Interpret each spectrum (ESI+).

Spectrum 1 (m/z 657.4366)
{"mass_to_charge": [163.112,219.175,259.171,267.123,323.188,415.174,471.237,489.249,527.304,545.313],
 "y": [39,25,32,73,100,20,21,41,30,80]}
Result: Tentatively CC(C)(C)c1cc(CCC(=O)OCC(CO)(CO)COC(=O)CCc2cc(C(C)(C)C)c(O)c(C(C)(C)C)c2)cc(C(C)(C)C)c1O or a related isomer (C39H60O8, [M+H]+). Class: Benzene and substituted derivatives. Estimated probability 0.52. It comes off at 10.4 min.
Possible structures for C39H60O8 [M+H]+ (probability): CC(C)(C)c1cc(CCC(=O)OCC(CO)(CO)COC(=O)CCc2cc(C(C)(C)C)c(O)c(C(C)(C)C)c2)cc(C(C)(C)C)c1O (0.35); CC(C)(C)c1cc(CCC(=O)OCC(C)(COC(=O)CCc2cc(C(C)(C)C)c(O)c(C(C)(C)C)c2)C(O)O)cc(C(C)(C)C)c1O (0.04); none of these (0.61)
Peak assignments: 163.112 = C11H15O+; 219.175 = C15H23O+; 259.171 = C17H23O2+; 267.123 = C14H19O5+; 323.188 = C18H27O5+; 415.174 = C23H27O7+; 471.237 = C27H35O7+; 489.249 = C27H37O8+; 527.304 = C31H43O7+; 545.313 = C31H45O8+

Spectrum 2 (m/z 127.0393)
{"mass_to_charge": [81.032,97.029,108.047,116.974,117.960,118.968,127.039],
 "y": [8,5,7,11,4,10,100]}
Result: Best ion formula, uncertain: C6H7O3+. It comes off at 10.4 min.

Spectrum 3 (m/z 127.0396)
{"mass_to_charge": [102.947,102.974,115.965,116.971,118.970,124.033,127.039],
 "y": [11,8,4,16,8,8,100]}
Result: Best ion formula, uncertain: C6H7O3+. A better scan would help confirm this. It comes off at 10.5 min.

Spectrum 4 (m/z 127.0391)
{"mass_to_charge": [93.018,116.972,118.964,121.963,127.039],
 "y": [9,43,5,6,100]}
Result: Best ion formula, uncertain: C6H7O3+. It comes off at 10.4 min.

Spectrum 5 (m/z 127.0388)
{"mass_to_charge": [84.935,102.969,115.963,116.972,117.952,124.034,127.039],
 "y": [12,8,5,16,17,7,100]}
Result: Best ion formula, uncertain: C6H7O3+. A better scan would help confirm this. It comes off at 10.5 min.

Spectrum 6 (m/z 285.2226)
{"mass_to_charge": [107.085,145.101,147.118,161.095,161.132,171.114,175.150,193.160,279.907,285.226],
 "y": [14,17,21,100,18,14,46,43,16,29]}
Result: Best ion formula, uncertain: C20H29O+. Estimated probability 0.86. It comes off at 10.5 min.
Peak assignments: 107.085 = C8H11+; 145.101 = C11H13+; 147.118 = C11H15+; 161.095 = C11H13O+; 161.132 = C12H17+; 193.160 = C13H21O+ (C7H8 lost)

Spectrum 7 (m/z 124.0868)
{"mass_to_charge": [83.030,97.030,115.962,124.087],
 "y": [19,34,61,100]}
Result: Ion C6H10N3+, likely [M+H]+ of C6H9N3; structure open. It comes off at 10.5 min.

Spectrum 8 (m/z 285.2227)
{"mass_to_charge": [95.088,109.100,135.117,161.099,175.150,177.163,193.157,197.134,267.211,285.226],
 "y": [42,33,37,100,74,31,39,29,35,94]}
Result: No formula scored well. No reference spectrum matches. It comes off at 10.5 min.

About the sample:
Source: Mus musculus
Acquired on: Bruker impact HD (Q-TOF)
Preparation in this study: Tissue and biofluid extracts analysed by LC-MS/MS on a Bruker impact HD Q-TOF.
Material: maternal liver
Time: embryonic day 17.5
Treatment: poly(I:C) (maternal immune stimulation)
Data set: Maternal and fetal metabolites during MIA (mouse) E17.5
Keywords: Microbiome, pregnancy, fetomaternal
Accession: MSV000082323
